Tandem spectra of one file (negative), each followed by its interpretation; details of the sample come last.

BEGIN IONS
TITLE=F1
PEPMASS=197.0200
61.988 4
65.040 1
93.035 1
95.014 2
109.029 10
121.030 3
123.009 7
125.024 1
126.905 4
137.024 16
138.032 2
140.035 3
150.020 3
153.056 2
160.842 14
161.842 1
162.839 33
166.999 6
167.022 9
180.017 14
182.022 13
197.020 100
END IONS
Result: Ion formula probably C7H5N2O5-. This spectrum alone may not be enough to confirm it. Energy setting: 27.5.

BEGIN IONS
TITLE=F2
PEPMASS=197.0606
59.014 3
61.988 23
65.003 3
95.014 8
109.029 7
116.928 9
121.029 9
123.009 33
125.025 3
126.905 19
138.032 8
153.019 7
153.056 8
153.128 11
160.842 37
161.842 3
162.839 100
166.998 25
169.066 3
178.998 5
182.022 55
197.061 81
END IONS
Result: Ion formula probably C13H9O2-. Much of the strong signal is not assigned to this ion. Energy setting: 27.5.

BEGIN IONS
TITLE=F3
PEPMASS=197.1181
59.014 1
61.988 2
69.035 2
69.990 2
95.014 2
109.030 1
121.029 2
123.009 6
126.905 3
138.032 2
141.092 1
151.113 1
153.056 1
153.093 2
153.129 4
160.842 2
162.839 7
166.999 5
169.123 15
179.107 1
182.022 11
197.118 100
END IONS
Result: Composition C11H17O3-; not identified further. Energy setting: 27.5.

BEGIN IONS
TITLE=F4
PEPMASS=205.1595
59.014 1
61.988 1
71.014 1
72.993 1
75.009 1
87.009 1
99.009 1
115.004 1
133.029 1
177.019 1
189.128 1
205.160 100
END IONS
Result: Composition C14H21O-; not identified further. Energy setting: 27.5.

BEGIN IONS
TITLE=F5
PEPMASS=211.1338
69.034 1 C4H5O- loss of C8H14O2
167.107 1 C10H15O2- loss of C2H4O
167.144 2 C11H19O- loss of CO2
183.139 13 C11H19O2- loss of CO
193.123 4 C12H17O2- loss of H2O
211.134 100 C12H19O3- (precursor)
END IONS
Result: Likely the lipid FA 12:2;O (C12H20O3, [M-H]-). (p = 0.77). Energy setting: 27.5.

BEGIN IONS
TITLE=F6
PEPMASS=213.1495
59.014 1
177.128 1
183.139 24 C11H19O2- loss of CH2O
184.142 1
195.139 20 C12H19O2- loss of H2O
196.142 1
211.134 1
213.149 100 C12H21O3- (precursor)
END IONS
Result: Likely formula C12H22O3 ([M-H]-, ion C12H21O3-). (p = 1.00). Energy setting: 27.5.

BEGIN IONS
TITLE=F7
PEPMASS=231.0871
59.014 100 C2H3O2- loss of C8H12O4
108.022 9
123.045 3
153.056 14 C8H9O3- loss of C2H6O3
END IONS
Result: Likely formula C10H16O6 ([M-H]-, ion C10H15O6-). (p = 0.90). Energy setting: 27.5.

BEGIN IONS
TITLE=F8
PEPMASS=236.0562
87.009 100 C3H3O3- loss of C8H7NO2
144.045 2
146.061 5 C9H8NO- loss of C2H2O4
END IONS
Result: Ion formula probably C11H10NO5-. (p = 0.60). Energy setting: 27.5.

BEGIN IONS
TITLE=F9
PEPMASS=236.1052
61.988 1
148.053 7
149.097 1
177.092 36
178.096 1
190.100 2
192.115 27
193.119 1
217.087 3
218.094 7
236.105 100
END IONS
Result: Neutral losses: H2O to 218.094, CO2 to 192.115. Energy setting: 27.5.

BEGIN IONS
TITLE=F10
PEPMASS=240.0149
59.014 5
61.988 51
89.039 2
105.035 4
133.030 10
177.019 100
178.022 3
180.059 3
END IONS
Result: Composition C9H6NO7-; not identified further. Energy setting: 27.5.

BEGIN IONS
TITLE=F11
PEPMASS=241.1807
57.035 1 C3H5O- loss of C11H20O2
59.014 4 C2H3O2- loss of C12H22O
61.988 24
66.035 1
83.050 1
99.081 2 C6H11O- loss of C8H14O2
103.920 2
109.029 1 C6H5O2- loss of C8H20O
118.918 1
123.081 2 C8H11O- loss of C6H14O2
125.097 1 C8H13O- loss of C6H12O2
141.092 15 C8H13O2- loss of C6H12O
178.998 1
181.062 1
195.905 1
197.118 2
197.154 3
204.978 1
205.159 2
223.170 18 C14H23O2- loss of H2O
224.174 1
241.181 100 C14H25O3- (precursor)
END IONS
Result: Composition C14H25O3-; not identified further. (p = 1.00). Energy setting: 27.5.

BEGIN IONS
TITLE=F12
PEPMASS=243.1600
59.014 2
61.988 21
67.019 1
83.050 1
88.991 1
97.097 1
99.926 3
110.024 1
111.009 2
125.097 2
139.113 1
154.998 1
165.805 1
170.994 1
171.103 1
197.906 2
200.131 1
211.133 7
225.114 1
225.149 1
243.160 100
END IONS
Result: Neutral losses: CH4O to 211.133. Small ions: 171.103 C9H15O3-, 67.019 C4H3O-, 59.014 C2H3O2-. Energy setting: 27.5.

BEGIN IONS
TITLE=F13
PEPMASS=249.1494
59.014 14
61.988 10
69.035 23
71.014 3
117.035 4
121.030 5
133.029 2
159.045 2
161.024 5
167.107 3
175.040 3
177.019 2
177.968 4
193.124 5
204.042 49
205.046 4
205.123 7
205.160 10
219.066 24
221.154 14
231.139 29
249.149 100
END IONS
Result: Composition C15H21O3-; not identified further. Energy setting: 27.5.

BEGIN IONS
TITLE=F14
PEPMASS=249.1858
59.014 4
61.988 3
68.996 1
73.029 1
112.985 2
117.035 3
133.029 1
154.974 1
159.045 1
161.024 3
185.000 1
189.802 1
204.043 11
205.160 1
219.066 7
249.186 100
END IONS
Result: Composition C16H25O2-; not identified further. Energy setting: 27.5.

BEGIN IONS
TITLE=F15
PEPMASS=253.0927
59.014 100 C2H3O2- loss of C7H14O6
193.071 8 C7H13O6- loss of C2H4O2
END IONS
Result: Likely formula C7H14O6 ([M+CH3COO]-, ion C9H17O8-). Likely class: Organooxygen compounds. (p = 0.87). Energy setting: 27.5.
Structure candidates for C7H14O6 [M+CH3COO]-, most likely first: Quebrachitol, COC1C(O)C(O)C(O)C(O)C1O (43%) | Methyl beta-galactoside, COC1OC(CO)C(O)C(O)C1O (6%) | 6-O-Methyl-galactopyranose, COCC1OC(O)C(O)C(O)C1O (5%) | other (46%)

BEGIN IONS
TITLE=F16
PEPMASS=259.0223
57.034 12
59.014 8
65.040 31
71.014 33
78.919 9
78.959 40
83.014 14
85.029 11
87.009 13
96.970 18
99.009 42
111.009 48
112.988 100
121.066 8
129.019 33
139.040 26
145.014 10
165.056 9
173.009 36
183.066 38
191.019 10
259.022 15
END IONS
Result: Neutral losses: C6H10O5 to 96.970, C6H12O6 to 78.959. Candidate ion formulas, none certain: C6H12O9P- 0.84. The first would be C6H13O9P as [M-H]-. If C6H12O9P-: assigned ions: 173.009 C6H5O6-, 145.014 C5H5O5-, 129.019 C5H5O4-, 112.988 C4HO4-, 111.009 C5H3O3-, 99.009 C4H3O3-, 96.970 H2O4P-, 87.009 C3H3O3-, 85.029 C4H5O2-, 83.014 C4H3O2-, 78.959 O3P-, 71.014 C3H3O2-, 65.040 C5H5-, 59.014 C2H3O2-, 57.034 C3H5O-. Energy setting: 27.5.

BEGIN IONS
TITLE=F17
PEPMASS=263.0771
59.014 100 C2H3O2-
END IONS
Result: Likely formula C10H16O8 ([M-H]-, ion C10H15O8-). (p = 0.81). Energy setting: 27.5.

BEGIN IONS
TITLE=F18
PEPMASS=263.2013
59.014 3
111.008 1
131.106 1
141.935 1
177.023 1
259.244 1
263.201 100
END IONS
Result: Small ions: 59.014 C2H3O2-. Candidate ion formulas, none certain: C17H27O2- 0.16. Energy setting: 27.5.

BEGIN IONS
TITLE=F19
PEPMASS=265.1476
79.957 2
96.960 100 HO4S- loss of C12H24
265.148 78 C12H25O4S- (precursor)
END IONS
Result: [M-H]- of C12H26O4S; probably Dodecyl sulfate, CCCCCCCCCCCCOS(=O)(=O)O or a near isomer. Likely class: Organic sulfuric acids and derivatives. (p = 0.71). Energy setting: 27.5.
Structure candidates for C12H26O4S [M-H]-, most likely first: Dodecyl sulfate, CCCCCCCCCCCCOS(=O)(=O)O (71%) | other (29%)

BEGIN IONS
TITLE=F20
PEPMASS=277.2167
59.014 4 C2H3O2-
71.014 1 C3H3O2-
121.029 1 C7H5O2- loss of C11H24
205.159 1
233.227 1 C17H29- loss of CO2
259.207 1 C18H27O- loss of H2O
277.217 100 C18H29O2- (precursor)
END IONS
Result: Likely formula C18H30O2 ([M-H]-, ion C18H29O2-). Likely class: Fatty Acyls. (p = 1.00). Energy setting: 27.5.

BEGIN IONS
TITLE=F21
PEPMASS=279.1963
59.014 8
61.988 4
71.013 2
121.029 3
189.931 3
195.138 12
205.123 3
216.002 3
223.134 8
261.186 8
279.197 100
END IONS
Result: Composition C17H27O3-; not identified further. Energy setting: 27.5.

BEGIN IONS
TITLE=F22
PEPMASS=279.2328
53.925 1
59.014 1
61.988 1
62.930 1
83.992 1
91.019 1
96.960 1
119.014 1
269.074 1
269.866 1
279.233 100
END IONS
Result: Ion formula probably C18H31O2-. This spectrum alone may not be enough to confirm it. Energy setting: 27.5.

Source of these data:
Species named by the depositors: Forsythia viridissima
MS platform: Q Exactive
Dataset: Reference metabolome of Forsythia viridissima, several tissues, redundant spectra removed
